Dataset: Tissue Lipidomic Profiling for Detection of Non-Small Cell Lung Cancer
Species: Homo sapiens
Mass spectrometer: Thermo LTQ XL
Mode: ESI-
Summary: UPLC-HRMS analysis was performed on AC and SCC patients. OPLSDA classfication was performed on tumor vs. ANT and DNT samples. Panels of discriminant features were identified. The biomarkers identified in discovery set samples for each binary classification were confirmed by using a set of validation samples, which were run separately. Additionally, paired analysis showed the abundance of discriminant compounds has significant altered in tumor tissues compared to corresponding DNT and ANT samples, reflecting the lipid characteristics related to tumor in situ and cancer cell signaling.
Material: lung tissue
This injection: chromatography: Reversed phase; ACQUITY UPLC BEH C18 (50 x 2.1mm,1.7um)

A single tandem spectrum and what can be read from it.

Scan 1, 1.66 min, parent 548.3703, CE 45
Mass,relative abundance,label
78.958,19.6,
85.064,2.6,
140.011,5.9,
152.995,6.2,C3H6O5P-
196.038,12.2,C5H11NO5P-
224.122,3.0,
283.265,100.0,C18H35O2-
284.268,10.6,
303.346,3.3,
Best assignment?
Best ion formula, uncertain: C28H55NO7P-. Estimated probability 0.51.
